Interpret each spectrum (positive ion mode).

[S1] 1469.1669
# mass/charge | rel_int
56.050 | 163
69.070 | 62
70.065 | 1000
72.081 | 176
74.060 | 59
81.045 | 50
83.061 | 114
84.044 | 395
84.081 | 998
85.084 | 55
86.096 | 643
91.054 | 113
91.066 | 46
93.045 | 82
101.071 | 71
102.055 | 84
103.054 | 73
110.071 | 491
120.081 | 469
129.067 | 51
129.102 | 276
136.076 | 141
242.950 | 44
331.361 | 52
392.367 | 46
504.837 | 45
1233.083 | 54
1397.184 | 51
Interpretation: Low-mass fragments fit 120.081 C8H10N+, 110.071 C5H8N3+, 86.096 C5H12N+, 84.081 C5H10N+, 70.065 C4H8N+. Commonly read as 120.081 (phenylalanine immonium), 110.071 (histidine immonium), 86.096 (leucine or isoleucine immonium), though other structures fit. It comes off at 4.8 min.

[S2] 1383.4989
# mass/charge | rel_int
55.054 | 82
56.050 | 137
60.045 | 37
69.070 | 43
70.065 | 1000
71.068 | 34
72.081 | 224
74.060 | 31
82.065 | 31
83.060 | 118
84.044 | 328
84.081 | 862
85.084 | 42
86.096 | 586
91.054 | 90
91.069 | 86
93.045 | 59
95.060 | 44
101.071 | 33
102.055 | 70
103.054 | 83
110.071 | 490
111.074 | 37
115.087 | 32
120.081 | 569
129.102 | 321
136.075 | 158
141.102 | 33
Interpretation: Low-mass fragments fit 120.081 C8H10N+, 110.071 C5H8N3+, 86.096 C5H12N+, 84.081 C5H10N+, 70.065 C4H8N+. Commonly read as 120.081 (phenylalanine immonium), 110.071 (histidine immonium), 86.096 (leucine or isoleucine immonium), though other structures fit. It comes off at 4.9 min.

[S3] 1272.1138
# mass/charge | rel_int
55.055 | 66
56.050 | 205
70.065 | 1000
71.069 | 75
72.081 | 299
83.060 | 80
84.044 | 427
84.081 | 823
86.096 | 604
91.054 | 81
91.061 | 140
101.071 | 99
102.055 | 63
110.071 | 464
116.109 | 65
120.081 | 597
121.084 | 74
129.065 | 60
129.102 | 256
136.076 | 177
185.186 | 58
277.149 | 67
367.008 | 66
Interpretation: Low-mass fragments fit 120.081 C8H10N+, 110.071 C5H8N3+, 86.096 C5H12N+, 84.081 C5H10N+, 70.065 C4H8N+. Commonly read as 120.081 (phenylalanine immonium), 110.071 (histidine immonium), 86.096 (leucine or isoleucine immonium), though other structures fit. It comes off at 4.9 min.

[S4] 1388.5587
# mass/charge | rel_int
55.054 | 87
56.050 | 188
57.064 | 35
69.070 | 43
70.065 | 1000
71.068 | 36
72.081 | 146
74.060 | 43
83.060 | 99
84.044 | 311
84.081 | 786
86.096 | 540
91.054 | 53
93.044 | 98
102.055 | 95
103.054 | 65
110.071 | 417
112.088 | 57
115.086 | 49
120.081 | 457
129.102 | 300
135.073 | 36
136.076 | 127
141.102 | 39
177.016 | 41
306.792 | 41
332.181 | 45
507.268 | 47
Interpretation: Low-mass fragments fit 120.081 C8H10N+, 110.071 C5H8N3+, 86.096 C5H12N+, 84.081 C5H10N+, 70.065 C4H8N+. Commonly read as 120.081 (phenylalanine immonium), 110.071 (histidine immonium), 86.096 (leucine or isoleucine immonium), though other structures fit. It comes off at 4.9 min.

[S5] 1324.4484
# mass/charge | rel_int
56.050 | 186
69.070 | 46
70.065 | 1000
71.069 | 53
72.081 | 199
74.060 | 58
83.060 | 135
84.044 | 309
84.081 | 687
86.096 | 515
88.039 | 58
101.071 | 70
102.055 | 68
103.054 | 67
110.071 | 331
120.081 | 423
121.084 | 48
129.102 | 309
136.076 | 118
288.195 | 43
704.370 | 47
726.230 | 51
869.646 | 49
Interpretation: Low-mass fragments fit 120.081 C8H10N+, 110.071 C5H8N3+, 86.096 C5H12N+, 84.081 C5H10N+, 70.065 C4H8N+. Commonly read as 120.081 (phenylalanine immonium), 110.071 (histidine immonium), 86.096 (leucine or isoleucine immonium), though other structures fit. It comes off at 4.9 min.

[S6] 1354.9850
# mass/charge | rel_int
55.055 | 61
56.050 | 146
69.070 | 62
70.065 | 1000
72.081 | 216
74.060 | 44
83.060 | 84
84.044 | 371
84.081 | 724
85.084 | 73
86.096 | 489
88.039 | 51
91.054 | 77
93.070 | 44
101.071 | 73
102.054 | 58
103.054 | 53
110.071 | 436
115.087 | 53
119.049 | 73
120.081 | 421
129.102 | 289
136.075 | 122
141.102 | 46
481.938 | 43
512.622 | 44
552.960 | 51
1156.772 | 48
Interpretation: Low-mass fragments fit 120.081 C8H10N+, 110.071 C5H8N3+, 86.096 C5H12N+, 84.081 C5H10N+, 70.065 C4H8N+. Commonly read as 120.081 (phenylalanine immonium), 110.071 (histidine immonium), 86.096 (leucine or isoleucine immonium), though other structures fit. It comes off at 4.9 min.

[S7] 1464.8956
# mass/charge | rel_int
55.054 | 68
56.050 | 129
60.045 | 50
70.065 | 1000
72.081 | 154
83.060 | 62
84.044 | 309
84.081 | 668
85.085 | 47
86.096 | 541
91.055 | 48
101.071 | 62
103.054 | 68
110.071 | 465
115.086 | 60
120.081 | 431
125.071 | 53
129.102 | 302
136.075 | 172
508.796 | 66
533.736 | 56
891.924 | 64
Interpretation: Low-mass fragments fit 120.081 C8H10N+, 110.071 C5H8N3+, 86.096 C5H12N+, 84.081 C5H10N+, 70.065 C4H8N+. Commonly read as 120.081 (phenylalanine immonium), 110.071 (histidine immonium), 86.096 (leucine or isoleucine immonium), though other structures fit. It comes off at 5.0 min.

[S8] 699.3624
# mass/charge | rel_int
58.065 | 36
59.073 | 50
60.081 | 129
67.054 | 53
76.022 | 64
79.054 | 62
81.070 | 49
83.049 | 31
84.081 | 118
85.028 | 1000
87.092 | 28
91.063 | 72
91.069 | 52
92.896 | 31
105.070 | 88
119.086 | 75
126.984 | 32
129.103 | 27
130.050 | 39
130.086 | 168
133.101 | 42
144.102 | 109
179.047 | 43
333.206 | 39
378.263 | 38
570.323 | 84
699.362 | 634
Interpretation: Low-mass fragments fit 144.102 C7H14NO2+, 130.086 C6H12NO2+, 85.028 C4H5O2+, 84.081 C5H10N+, 60.081 C3H10N+. Commonly read as 85.028 (the acylcarnitine marker), though other structures fit. Formula candidates: C41H51N2O8+, score 0.08. It comes off at 5.3 min.

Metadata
Organism or sample type: Mus musculus
Acquired on: Q Exactive
Study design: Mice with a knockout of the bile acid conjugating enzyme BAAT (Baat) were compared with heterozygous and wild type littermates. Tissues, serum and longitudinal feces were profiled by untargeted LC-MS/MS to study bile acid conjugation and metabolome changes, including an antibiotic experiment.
Sample metadata: material: gallbladder; genotype: Baat knockout; extract: 70% methanol
Study: BAAT knockout mouse metabolome
Tags: Mouse, bile acid, BAAT
